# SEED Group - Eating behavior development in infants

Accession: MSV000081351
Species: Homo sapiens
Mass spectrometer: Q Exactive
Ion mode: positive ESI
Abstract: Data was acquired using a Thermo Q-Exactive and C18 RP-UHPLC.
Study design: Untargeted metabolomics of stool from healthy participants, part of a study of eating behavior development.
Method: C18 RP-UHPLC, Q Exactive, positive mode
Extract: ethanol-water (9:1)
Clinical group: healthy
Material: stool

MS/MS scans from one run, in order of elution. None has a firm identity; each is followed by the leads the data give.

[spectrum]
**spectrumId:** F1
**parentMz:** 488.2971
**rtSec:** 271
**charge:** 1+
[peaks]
(488.296 100) = precursor
(85.028 65) = C4H5O2+
(89.060 13)
(60.081 10) = C3H10N+
(416.324 10)
(144.102 9) = C7H14NO2+
(130.086 9) = C6H12NO2+
(81.070 8) = C6H9+
(121.101 7)
(107.085 7) = C8H11+
C26H43NNaO6+; most likely C26H43NO6 as [M+Na]+. No structure assigned. This scan alone may not settle the call. Confidence 0.88.

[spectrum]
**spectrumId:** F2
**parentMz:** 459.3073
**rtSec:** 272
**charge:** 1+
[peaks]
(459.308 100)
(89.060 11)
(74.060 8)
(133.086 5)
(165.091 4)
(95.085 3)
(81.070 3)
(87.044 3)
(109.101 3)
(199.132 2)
Small ions: 109.101 C8H13+, 95.085 C7H11+, 89.060 C4H9O2+, 87.044 C4H7O2+, 81.070 C6H9+, 74.060 C3H8NO+. Ranked ion formulas (unconfirmed): C23H43N2O7+ 0.11.

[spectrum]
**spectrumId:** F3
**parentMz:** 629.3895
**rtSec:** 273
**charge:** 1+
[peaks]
(381.315 100)
(399.325 62) = C27H43O2+
(89.060 40) = C4H9O2+
(127.112 26) = C8H15O+
(363.305 25)
(109.101 24) = C8H13+
(133.086 18)
(253.195 17) = C19H25+
(73.029 15) = C3H5O2+
(382.318 14)
C33H57O11+; most likely C33H56O11 as [M+H]+. No structure assigned. Confidence 0.91.

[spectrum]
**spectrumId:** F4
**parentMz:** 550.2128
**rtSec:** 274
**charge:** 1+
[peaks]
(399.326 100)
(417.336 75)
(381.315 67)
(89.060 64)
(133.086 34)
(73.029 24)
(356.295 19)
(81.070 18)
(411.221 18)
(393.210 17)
Small ions: 89.060 C4H9O2+, 81.070 C6H9+, 73.029 C3H5O2+.

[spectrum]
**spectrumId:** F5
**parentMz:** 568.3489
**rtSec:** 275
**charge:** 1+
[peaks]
(356.295 100) = C24H38NO+
(89.060 93) = C4H9O2+
(133.086 49)
(73.029 30) = C3H5O2+
(339.268 27) = C24H35O+
(87.044 24) = C4H7O2+
(488.299 22) = C28H42NO6+ (C2H8O3 lost)
(177.112 21) = C8H17O4+
(321.258 19)
(470.287 15) = C25H42O8+•
C30H50NO9+; most likely C30H49NO9 as [M+H]+. No structure assigned. Confidence 0.76.
Candidates for C30H49NO9 [M+H]+, with the chance of each: CC(CCC(N)=O)C1CCC2C3C(O)CC4CC(OC5OC(C(=O)O)C(O)C(O)C5O)CCC4(C)C3CCC12C (in silico): 12% | other: 88%

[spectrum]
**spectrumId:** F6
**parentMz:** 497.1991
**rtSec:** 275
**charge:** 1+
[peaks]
(399.326 100)
(381.315 74)
(497.200 51) = precursor
(59.050 44) = C3H7O+
(417.336 41)
(131.070 38) = C6H11O3+
(377.156 36) = C18H26NaO7+ (C4H8O4 lost)
(133.101 36)
(235.133 34) = C14H19O3+
(437.178 33) = C20H30NaO9+ (C2H4O2 lost)
Ion formula probably C22H34NaO11+. Confidence 0.56.

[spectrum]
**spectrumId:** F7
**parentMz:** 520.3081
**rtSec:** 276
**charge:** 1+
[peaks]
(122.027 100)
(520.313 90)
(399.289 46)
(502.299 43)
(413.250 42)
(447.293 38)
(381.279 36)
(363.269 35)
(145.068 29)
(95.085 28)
Losses from the precursor: H2O to 502.299. Small ions: 95.085 C7H11+.

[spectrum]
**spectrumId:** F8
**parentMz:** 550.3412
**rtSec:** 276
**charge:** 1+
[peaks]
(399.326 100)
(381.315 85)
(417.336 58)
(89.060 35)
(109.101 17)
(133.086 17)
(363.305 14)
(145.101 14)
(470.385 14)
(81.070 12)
Ion formula C27H52NO8S+; adduct and structure open.

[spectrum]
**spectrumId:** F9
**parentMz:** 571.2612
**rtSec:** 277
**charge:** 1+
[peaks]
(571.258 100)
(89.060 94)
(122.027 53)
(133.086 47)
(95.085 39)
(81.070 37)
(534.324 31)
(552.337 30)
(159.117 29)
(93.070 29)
Small ions: 159.117 C12H15+, 95.085 C7H11+, 93.070 C7H9+, 89.060 C4H9O2+, 81.070 C6H9+.

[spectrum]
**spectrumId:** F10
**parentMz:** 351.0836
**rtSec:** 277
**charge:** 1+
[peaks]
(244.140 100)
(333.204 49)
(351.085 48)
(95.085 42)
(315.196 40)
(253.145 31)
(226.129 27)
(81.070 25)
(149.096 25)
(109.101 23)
Small ions: 149.096 C10H13O+, 109.101 C8H13+, 95.085 C7H11+, 81.070 C6H9+.

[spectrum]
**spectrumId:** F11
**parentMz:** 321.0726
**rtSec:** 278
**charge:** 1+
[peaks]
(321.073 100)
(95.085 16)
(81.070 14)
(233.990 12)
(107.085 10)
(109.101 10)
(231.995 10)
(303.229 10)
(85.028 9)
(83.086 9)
Small ions: 109.101 C8H13+, 107.085 C8H11+, 95.085 C7H11+, 85.028 C4H5O2+, 83.086 C6H11+, 81.070 C6H9+. Ranked ion formulas (unconfirmed): C15H17N2O2S2+ 0.13.

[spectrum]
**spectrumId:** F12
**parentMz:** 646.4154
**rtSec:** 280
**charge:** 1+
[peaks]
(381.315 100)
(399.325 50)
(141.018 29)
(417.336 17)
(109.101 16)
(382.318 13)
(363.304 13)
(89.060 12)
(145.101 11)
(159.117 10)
C33H60NO11+; most likely C33H56O11 as [M+NH4]+. No structure assigned.

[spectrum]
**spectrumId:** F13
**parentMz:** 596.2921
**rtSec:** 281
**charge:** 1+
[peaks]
(596.293 100) = precursor
(89.060 43) = C4H9O2+
(133.086 25)
(87.044 15) = C4H7O2+
(73.029 10) = C3H5O2+
(578.283 10) = C26H44NO13+ (H2O lost)
(81.070 9) = C6H9+
(95.085 9) = C7H11+
(177.112 7) = C8H17O4+
(69.070 7) = C5H9+
Ion formula probably C26H46NO14+. Another ion of the same compound would help confirm this. Confidence 0.55.

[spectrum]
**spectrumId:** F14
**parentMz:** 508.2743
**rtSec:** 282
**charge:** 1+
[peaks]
(83.049 100) = C5H7O+
(191.143 35) = C13H19O+
(279.231 25) = C18H31O2+
(95.085 16) = C7H11+
(147.117 15) = C11H15+
(81.070 14) = C6H9+
(173.132 14) = C13H17+
(131.086 11) = C10H11+
(145.101 10) = C11H13+
(89.060 7) = C4H9O2+
C23H42NO11+; most likely C23H38O11 as [M+NH4]+. No structure assigned. Confidence 0.89.

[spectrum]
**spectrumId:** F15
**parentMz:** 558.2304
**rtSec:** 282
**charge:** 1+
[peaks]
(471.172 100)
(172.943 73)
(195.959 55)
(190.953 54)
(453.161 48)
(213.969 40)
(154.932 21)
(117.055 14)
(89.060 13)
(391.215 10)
Small ions: 117.055 C5H9O3+, 89.060 C4H9O2+.

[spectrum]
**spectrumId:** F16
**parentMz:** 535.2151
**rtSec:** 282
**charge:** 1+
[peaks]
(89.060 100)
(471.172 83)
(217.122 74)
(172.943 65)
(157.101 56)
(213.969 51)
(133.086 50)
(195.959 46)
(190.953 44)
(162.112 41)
Small ions: 162.112 C7H16NO3+, 157.101 C12H13+, 89.060 C4H9O2+.

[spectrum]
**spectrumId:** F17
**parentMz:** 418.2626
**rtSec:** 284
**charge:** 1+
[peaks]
(95.085 100) = C7H11+
(81.070 95) = C6H9+
(279.231 68) = C18H31O2+ (C3H9NO3S lost)
(67.054 60) = C5H7+
(109.101 57) = C8H13+
(400.252 38) = C21H38NO4S+ (H2O lost)
(123.117 37) = C9H15+
(122.027 37) = C3H8NO2S+
(88.039 35) = C3H6NO2+
(161.132 30) = C12H17+
C21H40NO5S+; most likely C21H39NO5S as [M+H]+. No structure assigned. Confidence 0.89.
Candidates for C21H39NO5S [M+H]+, with the chance of each: CCCCCC(O)C(CC=CCCCCCCCC(=O)O)SCC(N)C(=O)O (in silico): 12% | other: 88%

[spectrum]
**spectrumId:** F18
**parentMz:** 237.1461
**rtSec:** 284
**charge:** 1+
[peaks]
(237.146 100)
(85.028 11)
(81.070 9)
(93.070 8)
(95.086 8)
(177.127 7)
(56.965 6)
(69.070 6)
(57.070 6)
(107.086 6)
Small ions: 95.086 C7H11+, 85.028 C4H5O2+, 81.070 C6H9+, 69.070 C5H9+, 57.070 C4H9+.

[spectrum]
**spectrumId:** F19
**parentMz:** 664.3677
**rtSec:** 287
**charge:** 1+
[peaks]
(470.326 100) = C29H44NO4+ (C6H10O7 lost)
(89.060 76) = C4H9O2+
(85.028 71) = C4H5O2+
(133.086 51)
(79.054 38) = C6H7+
(93.070 36) = C7H9+
(91.054 31) = C7H7+
(60.081 30) = C3H10N+
(95.085 30) = C7H11+
(73.029 27) = C3H5O2+
Ion formula probably C35H54NO11+. Confidence 0.59.

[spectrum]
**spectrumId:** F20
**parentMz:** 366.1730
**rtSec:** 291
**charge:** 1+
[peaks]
(67.054 100) = C5H7+
(88.039 77) = C3H6NO2+
(261.130 75) = C16H21OS+ (C3H7NO3 lost)
(93.070 73) = C7H9+
(366.172 73) = precursor
(81.070 59) = C6H9+
(79.054 50) = C6H7+
(111.044 48) = C6H7O2+
(197.027 48) = C9H9O3S+ (C10H19NO lost)
(95.013 46) = C5H3O2+
Ion formula probably C19H28NO4S+. Confidence 0.70.

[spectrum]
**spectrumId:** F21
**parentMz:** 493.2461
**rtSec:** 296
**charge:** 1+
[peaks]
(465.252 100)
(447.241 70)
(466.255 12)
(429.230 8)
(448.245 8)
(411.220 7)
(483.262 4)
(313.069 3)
Losses from the precursor: CO to 465.252, CH2O2 to 447.241.

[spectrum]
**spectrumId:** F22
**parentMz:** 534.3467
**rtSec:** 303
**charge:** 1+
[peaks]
(401.342 100)
(383.331 96)
(463.288 85) = C27H43O4S+ (H9NO3 lost)
(413.236 62)
(95.085 51) = C7H11+
(81.070 49) = C6H9+
(395.226 44)
(161.132 37) = C12H17+
(133.101 35)
(157.101 34) = C12H13+
C27H52NO7S+; most likely C27H48O7S as [M+NH4]+. No structure assigned. Confidence 0.95.
Candidates for C27H48O7S [M+NH4]+, with the chance of each: CC(CCCC(C)C1CCC2C3C(O)CC4CC(O)CCC4(C)C3CC(O)C12C)COS(=O)(=O)O (in silico): 13% | other: 87%

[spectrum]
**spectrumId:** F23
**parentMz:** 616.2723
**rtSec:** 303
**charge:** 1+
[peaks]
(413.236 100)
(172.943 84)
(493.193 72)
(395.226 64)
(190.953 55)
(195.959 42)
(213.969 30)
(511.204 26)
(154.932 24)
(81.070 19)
Small ions: 81.070 C6H9+.

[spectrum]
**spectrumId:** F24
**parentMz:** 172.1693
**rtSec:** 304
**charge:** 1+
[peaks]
(172.169 100) = precursor
(88.076 24) = C4H10NO+ from *CCCC(N)=O
(102.091 13) = C5H12NO+ from *CCCCC(N)=O
(150.014 10)
(57.070 7) = C4H9+ from *CCCC
(122.019 5)
(74.060 5) = C3H8NO+ (C7H14 lost)
(116.107 3) = C6H14NO+ from *CCCCCC(N)=O
(71.086 2) = C5H11+ from *CCCCC
(132.004 2)
Likely Decanamide, CCCCCCCCCC(N)=O (C10H21NO, [M+H]+). Confidence 0.72.
Candidates for C10H21NO [M+H]+, with the chance of each: Decanamide, CCCCCCCCCC(N)=O: 72% | other: 28%

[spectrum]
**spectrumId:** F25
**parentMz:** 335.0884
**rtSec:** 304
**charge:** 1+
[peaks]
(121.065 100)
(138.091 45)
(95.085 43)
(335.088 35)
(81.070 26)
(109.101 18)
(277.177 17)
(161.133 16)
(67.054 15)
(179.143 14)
Small ions: 138.091 C8H12NO+, 121.065 C8H9O+, 109.101 C8H13+, 95.085 C7H11+, 81.070 C6H9+, 67.054 C5H7+. Ranked ion formulas (unconfirmed): C12H19N2O7S+ 0.09.

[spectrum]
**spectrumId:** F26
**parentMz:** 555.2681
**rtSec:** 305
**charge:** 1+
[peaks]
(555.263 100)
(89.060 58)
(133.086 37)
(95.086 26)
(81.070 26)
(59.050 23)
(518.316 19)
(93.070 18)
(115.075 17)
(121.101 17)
Small ions: 115.075 C6H11O2+, 95.086 C7H11+, 93.070 C7H9+, 89.060 C4H9O2+, 81.070 C6H9+, 59.050 C3H7O+.

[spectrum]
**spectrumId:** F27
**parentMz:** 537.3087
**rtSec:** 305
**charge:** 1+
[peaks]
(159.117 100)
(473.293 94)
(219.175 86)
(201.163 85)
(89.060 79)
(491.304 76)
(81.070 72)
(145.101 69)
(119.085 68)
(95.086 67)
Losses from the precursor: CH2O2 to 491.304, CH2O2 + H2O to 473.293. Small ions: 159.117 C12H15+, 145.101 C11H13+, 119.085 C9H11+, 95.086 C7H11+, 89.060 C4H9O2+, 81.070 C6H9+. Ranked ion formulas (unconfirmed): C26H49O9S+ 0.18.

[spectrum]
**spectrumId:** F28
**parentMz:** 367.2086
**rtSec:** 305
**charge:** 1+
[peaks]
(367.210 100) = precursor
(307.188 45) = C16H28NaO4+ (C2H4O2 lost)
(217.123 32)
(307.152 21) = C15H24NaO5+ (C3H8O lost)
(171.138 21) = C10H19O2+ (C8H13NaO4 lost)
(161.060 18) = C10H9O2+
(81.070 13) = C6H9+
(247.166 13) = C14H24NaO2+ (C4H8O4 lost)
(137.057 12) = C6H10NaO2+
(247.130 11) = C13H20NaO3+ (C5H12O3 lost)
C18H32NaO6+; most likely C18H32O6 as [M+Na]+. No structure assigned. Confidence 0.77.

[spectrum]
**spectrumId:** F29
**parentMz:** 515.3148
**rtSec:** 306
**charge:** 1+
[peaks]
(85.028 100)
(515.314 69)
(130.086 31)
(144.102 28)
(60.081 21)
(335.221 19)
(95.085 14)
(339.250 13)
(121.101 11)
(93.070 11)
Small ions: 144.102 C7H14NO2+, 130.086 C6H12NO2+, 95.085 C7H11+, 93.070 C7H9+, 85.028 C4H5O2+, 60.081 C3H10N+. Ranked ion formulas (unconfirmed): C26H47N2O6S+ 0.38.

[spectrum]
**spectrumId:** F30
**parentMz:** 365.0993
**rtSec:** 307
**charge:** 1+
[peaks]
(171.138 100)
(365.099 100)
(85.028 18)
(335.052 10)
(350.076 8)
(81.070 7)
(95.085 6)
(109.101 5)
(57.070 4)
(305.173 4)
Ranked ion formulas (unconfirmed): C14H22O9P+ 0.85. If right, neutral C14H21O9P, [M+H]+. Assuming C14H22O9P+: peaks explained: 335.052 C12H16O9P+, 171.138 C10H19O2+, 109.101 C8H13+, 95.085 C7H11+, 85.028 C4H5O2+, 81.070 C6H9+, 57.070 C4H9+.
